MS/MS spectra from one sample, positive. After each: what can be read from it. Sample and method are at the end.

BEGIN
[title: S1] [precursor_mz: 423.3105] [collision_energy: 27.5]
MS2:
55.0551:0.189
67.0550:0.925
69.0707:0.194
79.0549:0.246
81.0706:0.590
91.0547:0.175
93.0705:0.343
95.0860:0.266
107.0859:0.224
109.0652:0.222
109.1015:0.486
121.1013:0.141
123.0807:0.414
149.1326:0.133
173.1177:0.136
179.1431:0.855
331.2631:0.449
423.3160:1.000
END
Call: By mass alone: 173.1177 C9H17O3+, 149.1326 C11H17+, 123.0807 C8H11O+, 121.1013 C9H13+, 109.1015 C8H13+, 109.0652 C7H9O+, 107.0859 C8H11+, 95.0860 C7H11+, 93.0705 C7H9+, 91.0547 C7H7+. Formula: undetermined. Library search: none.

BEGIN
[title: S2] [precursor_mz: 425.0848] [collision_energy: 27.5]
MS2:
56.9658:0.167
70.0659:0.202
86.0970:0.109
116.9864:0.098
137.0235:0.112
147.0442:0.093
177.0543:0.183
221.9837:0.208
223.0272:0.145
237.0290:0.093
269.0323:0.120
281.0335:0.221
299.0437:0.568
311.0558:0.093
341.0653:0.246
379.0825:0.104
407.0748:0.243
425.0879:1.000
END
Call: Mass differences fit H2O to 407.0748. By mass alone: 86.0970 C5H12N+. Formula: undetermined. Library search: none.

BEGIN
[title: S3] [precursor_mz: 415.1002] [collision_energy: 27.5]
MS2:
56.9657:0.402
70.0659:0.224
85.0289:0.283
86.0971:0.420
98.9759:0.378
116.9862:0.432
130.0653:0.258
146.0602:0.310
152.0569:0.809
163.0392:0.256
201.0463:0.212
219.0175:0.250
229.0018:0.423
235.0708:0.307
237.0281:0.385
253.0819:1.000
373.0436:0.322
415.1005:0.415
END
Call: By mass alone: 130.0653 C9H8N+, 85.0289 C4H5O2+. Formula: undetermined. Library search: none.

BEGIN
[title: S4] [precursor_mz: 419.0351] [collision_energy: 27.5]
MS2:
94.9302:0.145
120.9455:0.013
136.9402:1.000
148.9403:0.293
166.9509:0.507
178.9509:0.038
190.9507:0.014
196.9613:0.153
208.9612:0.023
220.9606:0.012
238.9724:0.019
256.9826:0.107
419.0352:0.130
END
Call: Reads as inorganic or metal-containing ion. Confidence 0.80.

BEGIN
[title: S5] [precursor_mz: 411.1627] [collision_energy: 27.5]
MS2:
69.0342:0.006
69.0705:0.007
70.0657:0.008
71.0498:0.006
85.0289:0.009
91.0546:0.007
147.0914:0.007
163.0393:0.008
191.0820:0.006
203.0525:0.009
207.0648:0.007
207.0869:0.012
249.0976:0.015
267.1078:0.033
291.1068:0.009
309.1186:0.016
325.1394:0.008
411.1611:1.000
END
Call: By mass alone: 147.0914 C9H11N2+, 91.0546 C7H7+, 85.0289 C4H5O2+. Formula: undetermined. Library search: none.

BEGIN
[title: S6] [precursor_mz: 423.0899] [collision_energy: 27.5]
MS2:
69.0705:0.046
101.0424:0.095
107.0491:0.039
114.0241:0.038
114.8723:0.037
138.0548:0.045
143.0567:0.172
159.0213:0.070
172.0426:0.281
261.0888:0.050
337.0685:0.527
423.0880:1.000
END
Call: By mass alone: 138.0548 C7H8NO2+, 107.0491 C7H7O+. Formula: undetermined. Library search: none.

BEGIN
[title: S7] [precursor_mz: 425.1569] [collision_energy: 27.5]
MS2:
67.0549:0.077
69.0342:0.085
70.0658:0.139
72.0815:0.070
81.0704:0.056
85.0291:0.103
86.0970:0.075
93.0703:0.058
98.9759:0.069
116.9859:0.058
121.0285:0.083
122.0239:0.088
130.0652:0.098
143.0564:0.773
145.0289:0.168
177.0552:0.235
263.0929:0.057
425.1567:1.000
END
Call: By mass alone: 130.0652 C9H8N+, 93.0703 C7H9+, 86.0970 C5H12N+, 81.0704 C6H9+. Formula: undetermined. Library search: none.

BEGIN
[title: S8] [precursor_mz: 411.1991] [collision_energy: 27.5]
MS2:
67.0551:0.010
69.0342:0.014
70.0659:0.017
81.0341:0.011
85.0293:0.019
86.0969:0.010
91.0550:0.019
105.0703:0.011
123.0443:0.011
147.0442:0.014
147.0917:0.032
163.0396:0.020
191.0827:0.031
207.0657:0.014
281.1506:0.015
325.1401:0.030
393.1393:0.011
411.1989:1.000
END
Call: By mass alone: 147.0917 C9H11N2+, 123.0443 C7H7O2+, 105.0703 C8H9+, 86.0969 C5H12N+. Formula: undetermined. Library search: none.

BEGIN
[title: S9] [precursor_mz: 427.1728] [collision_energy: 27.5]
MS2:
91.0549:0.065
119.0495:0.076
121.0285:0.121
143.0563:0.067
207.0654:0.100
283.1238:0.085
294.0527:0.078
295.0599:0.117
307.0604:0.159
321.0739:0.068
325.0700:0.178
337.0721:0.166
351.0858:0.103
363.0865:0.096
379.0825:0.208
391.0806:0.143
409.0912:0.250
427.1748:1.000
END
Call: Formula: undetermined. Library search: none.

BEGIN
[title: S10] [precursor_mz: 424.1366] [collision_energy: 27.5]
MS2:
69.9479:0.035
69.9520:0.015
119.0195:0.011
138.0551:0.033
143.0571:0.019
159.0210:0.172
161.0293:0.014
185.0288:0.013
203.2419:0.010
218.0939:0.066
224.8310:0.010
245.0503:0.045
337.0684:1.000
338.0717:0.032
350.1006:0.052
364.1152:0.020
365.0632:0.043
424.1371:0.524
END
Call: Formula candidates: C21H23NNaO7+ 0.67. The first would be C21H23NO7 as [M+Na]+. Under C21H23NNaO7+: main product ions: 365.0632 C18H14NaO7+, 350.1006 C18H17NNaO5+, 337.0684 C17H14NaO6+, 218.0939 C14H13NNa+. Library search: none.

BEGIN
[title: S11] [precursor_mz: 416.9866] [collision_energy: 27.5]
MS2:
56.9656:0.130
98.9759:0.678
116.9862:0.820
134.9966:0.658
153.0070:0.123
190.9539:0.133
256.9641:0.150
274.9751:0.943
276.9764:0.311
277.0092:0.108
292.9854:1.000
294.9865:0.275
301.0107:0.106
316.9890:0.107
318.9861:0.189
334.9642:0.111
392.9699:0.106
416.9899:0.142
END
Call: Likely calcium adduct ion: CaC15H9N2O10+. Confidence 0.58.

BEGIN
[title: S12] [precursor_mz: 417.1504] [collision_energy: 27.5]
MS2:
56.9657:0.016
70.0660:0.023
81.0341:0.017
84.0815:0.044 [C5H10N+]
85.0289:0.026
86.0966:0.024
97.0288:0.021
119.0607:0.221 [C7H7N2+]
123.0444:0.020
147.0554:0.032
148.0632:0.112 [C8H8N2O+•]
149.0711:0.659 [C8H9N2O+]
163.0393:0.039
165.0661:0.436 [C8H9N2O2+]
166.0740:0.073
183.0764:0.037
255.0976:1.000 [C11H15N2O5+]
256.1026:0.017
END
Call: Best ion formula, uncertain: C17H25N2O10+. Confidence 0.51.

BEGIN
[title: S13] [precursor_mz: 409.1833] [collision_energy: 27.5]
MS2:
69.0342:0.007 [C4H5O+]
81.0339:0.005 [C5H5O+]
85.0289:0.006 [C4H5O2+]
91.0548:0.007 [C7H7+]
93.0705:0.005 [C7H9+]
105.0702:0.008 [C8H9+]
107.0857:0.006 [C8H11+]
119.0861:0.006 [C9H11+]
137.0596:0.005 [C8H9O2+]
143.0565:0.009
247.1317:0.005
409.1834:1.000 [precursor]
END
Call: Best ion formula, uncertain: C19H30NaO8+. Confidence 0.72.

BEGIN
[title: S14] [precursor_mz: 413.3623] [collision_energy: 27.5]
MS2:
55.0551:0.439 [C4H7+]
57.0344:0.193 [C3H5O+]
57.0708:0.482 [C4H9+]
67.0551:0.220 [C5H7+]
69.0707:0.626 [C5H9+]
71.0863:0.291 [C5H11+]
81.0705:0.267 [C6H9+]
83.0862:0.423 [C6H11+]
85.1017:0.174 [C6H13+]
93.0704:0.144 [C7H9+]
95.0861:0.239 [C7H11+]
97.1017:0.282 [C7H13+]
107.0859:0.113 [C8H11+]
109.1015:0.126 [C8H13+]
135.1168:0.106 [C10H15+]
321.3145:0.156 [C22H41O+ loss of C3H8O3]
395.3528:0.144 [C25H47O3+ loss of H2O]
413.3628:1.000 [precursor]
END
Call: Composition C25H49O4+; not identified further. Confidence 1.00.

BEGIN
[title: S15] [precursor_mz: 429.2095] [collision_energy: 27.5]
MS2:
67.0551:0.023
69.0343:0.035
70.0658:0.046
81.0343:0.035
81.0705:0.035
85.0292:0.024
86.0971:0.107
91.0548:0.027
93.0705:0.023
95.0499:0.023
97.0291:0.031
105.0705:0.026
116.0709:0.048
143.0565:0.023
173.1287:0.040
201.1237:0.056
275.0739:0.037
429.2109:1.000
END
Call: By mass alone: 173.1287 C8H17N2O2+, 116.0709 C5H10NO2+, 91.0548 C7H7+. Formula: undetermined. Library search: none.

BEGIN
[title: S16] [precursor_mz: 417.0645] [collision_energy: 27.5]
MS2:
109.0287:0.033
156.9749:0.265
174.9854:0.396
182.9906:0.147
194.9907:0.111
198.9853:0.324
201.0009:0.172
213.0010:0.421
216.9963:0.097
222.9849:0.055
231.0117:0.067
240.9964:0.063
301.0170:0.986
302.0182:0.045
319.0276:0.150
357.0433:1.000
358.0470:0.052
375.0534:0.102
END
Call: Mass differences fit C2H2O to 375.0534, C2H4O2 to 357.0433. Formula: undetermined. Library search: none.

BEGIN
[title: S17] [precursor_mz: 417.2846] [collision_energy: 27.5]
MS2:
55.0551:0.363 [C4H7+]
57.0344:0.228 [C3H5O+]
57.0708:0.234 [C4H9+]
67.0550:0.470 [C5H7+]
69.0707:0.585 [C5H9+]
79.0549:0.224 [C6H7+]
81.0706:0.643 [C6H9+]
83.0862:0.432 [C6H11+]
93.0704:0.303 [C7H9+]
95.0860:0.513 [C7H11+]
107.0859:0.254 [C8H11+]
109.1015:0.329 [C8H13+]
121.1014:0.301 [C9H13+]
135.1169:0.285 [C10H15+]
287.2215:1.000 [C16H31O4+]
325.2372:0.377 [C19H33O4+ loss of C3H8O3]
343.2480:0.403 [C19H35O5+ loss of C3H6O2]
417.2845:0.427 [precursor]
END
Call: Best ion formula, uncertain: C22H41O7+.

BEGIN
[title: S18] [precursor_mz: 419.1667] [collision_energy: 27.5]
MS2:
67.0551:0.110 [C5H7+]
73.0292:0.118 [C3H5O2+]
74.0067:0.161 [C2H4NS+]
81.0706:0.137 [C6H9+]
86.0066:0.093 [C3H4NS+]
95.0861:0.292 [C7H11+]
107.9939:0.068 [C2H6NS2+]
109.1017:0.068 [C8H13+]
122.0273:1.000 [C3H8NO2S+]
131.9937:0.536
136.9726:0.140 [C3H5O2S2+]
145.0192:0.204
153.9991:0.377 [C3H8NO2S2+]
177.9992:0.914 [C5H8NO2S2+]
195.0257:0.288
223.0206:0.731
266.1750:0.391 [C15H24NO3+]
419.1670:0.190 [precursor]
END
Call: Best ion formula, uncertain: C18H31N2O5S2+. Confidence 0.58.
Chance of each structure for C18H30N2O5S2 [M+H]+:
- 0.32 CCCC1CCCCCCC(O)C(=O)NC2CSSCC(NC2=O)C(=O)O1
- 0.09 CCCC1CCCCCC(O)CC(=O)NC2CSSCC(NC2=O)C(=O)O1
- 0.59 other

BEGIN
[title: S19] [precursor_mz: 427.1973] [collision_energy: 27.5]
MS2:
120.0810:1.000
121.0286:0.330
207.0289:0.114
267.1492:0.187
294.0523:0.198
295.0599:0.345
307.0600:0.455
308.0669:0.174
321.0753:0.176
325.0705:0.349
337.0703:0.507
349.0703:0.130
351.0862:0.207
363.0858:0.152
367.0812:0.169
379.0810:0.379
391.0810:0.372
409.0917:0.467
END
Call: Best ion formula, uncertain: C22H27N4O5+.

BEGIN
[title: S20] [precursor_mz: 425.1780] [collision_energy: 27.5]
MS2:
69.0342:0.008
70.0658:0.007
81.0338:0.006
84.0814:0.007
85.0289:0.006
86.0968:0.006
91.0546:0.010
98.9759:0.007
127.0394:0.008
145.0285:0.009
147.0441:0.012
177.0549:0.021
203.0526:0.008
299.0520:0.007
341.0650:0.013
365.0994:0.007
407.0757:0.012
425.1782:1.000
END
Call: By mass alone: 127.0394 C6H7O3+, 91.0546 C7H7+, 86.0968 C5H12N+, 85.0289 C4H5O2+, 84.0814 C5H10N+, 81.0338 C5H5O+. Formula: undetermined. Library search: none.

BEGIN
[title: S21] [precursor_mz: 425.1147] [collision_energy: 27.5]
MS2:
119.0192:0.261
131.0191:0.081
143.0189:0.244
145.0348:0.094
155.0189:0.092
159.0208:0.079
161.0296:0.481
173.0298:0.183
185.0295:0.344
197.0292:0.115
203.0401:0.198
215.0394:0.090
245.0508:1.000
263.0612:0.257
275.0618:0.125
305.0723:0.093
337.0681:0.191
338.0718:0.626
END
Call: Mass differences fit C6H10O5 to 263.0612, C6H12O6 to 245.0508. Formula: undetermined. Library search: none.

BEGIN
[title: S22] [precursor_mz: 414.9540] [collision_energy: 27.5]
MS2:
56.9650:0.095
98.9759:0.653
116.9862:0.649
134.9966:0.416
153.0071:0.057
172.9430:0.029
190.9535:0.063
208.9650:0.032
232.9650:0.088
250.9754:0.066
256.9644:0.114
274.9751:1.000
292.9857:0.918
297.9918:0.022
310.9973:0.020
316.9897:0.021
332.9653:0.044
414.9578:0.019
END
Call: Reads as inorganic or metal-containing ion. Confidence 0.80.

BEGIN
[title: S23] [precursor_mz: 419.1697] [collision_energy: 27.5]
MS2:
55.0187:0.617 [C3H3O+]
79.0548:0.115 [C6H7+]
103.0546:0.141 [C8H7+]
105.0703:0.179 [C8H9+]
107.0496:0.152 [C7H7O+]
133.0651:0.161 [C9H9O+]
149.0599:0.183 [C9H9O2+]
161.0596:0.200 [C10H9O2+]
167.0704:0.894 [C9H11O3+]
177.0547:0.617 [C10H9O3+]
181.0496:1.000 [C9H9O4+]
191.0700:0.136 [C11H11O3+]
193.0864:0.135 [C11H13O3+]
209.0809:0.945 [C11H13O4+]
249.1131:0.146 [C14H17O4+]
287.0552:0.956 [C15H11O6+]
401.1595:0.194 [C22H25O7+ loss of H2O]
419.1743:0.122 [precursor]
END
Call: Tentatively syringaresinol, COc1cc(C2OCC3C(c4cc(OC)c(O)c(OC)c4)OCC23)cc(OC)c1O or a related isomer (C22H26O8, [M+H]+). Confidence 0.68.
Chance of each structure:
- 0.25 syringaresinol, COc1cc(C2OCC3C(c4cc(OC)c(O)c(OC)c4)OCC23)cc(OC)c1O as [M+H]+
- 0.03 COc1cc(C2OC(c3cc(OC)c(O)c(OC)c3)C(CO)C2CO)cc(OC)c1O as [M+H-H2O]+
- 0.72 other

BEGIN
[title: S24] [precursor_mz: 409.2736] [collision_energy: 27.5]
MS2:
67.0550:0.302 [C5H7+]
79.0549:0.266 [C6H7+]
81.0705:0.380 [C6H9+]
91.0548:0.407 [C7H7+]
93.0704:0.560 [C7H9+]
95.0497:0.504 [C6H7O+]
95.0860:0.346 [C7H11+]
105.0703:1.000 [C8H9+]
107.0860:0.287 [C8H11+]
119.0858:0.696 [C9H11+]
131.0856:0.255 [C10H11+]
145.1013:0.403 [C11H13+]
147.1168:0.339 [C11H15+]
151.0754:0.267 [C9H11O2+]
157.1012:0.254 [C12H13+]
165.0912:0.356 [C10H13O2+]
221.1536:0.644 [C14H21O2+]
409.2732:0.576 [precursor]
END
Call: Likely formula C27H36O3 ([M+H]+, ion C27H37O3+). Confidence 0.81.
Chance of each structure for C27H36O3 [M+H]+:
- 0.23 Apo-10'-violaxanthal, CC(C=CC=O)=CC=CC=C(C)C=CC=C(C)C=CC12OC1(C)CC(O)CC2(C)C
- 0.05 CC(C=CC=O)=CC=CC=C(C)C=CC=C(C)C1C=C2C(C)(C)CC(O)CC2(C)O1 (in silico)
- 0.03 CC(=O)CCCC(C)(C)C(=O)C=CC(C)=CC=CC(C)=CC=CC=C(C)C=CC=O
- 0.69 other

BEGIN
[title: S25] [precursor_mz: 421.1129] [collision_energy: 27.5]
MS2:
70.0659:0.065
85.0291:0.065 [C4H5O2+]
123.0443:1.000 [C7H7O2+]
135.0442:0.070 [C8H7O2+]
137.0236:0.089 [C7H5O3+]
139.0391:0.196 [C7H7O3+]
143.0566:0.095
147.0442:0.085 [C9H7O2+]
163.0392:0.228 [C9H7O3+]
165.0191:0.063 [C8H5O4+]
177.0549:0.062 [C10H9O3+]
181.0498:0.086 [C9H9O4+]
191.0341:0.084 [C10H7O4+]
217.0499:0.099 [C12H9O4+]
235.0595:0.070 [C12H11O5+]
263.0551:0.101 [C13H11O6+]
285.0760:0.091 [C16H13O5+]
385.0915:0.093 [C20H17O8+ loss of 2 H2O]
END
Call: Likely formula C20H20O10 ([M+H]+, ion C20H21O10+). Confidence 0.84.

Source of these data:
Organism listed for the study: Wisteria sinensis
MS platform: Q Exactive
Project: Reference metabolome of Wisteria sinensis, several tissues, redundant spectra removed
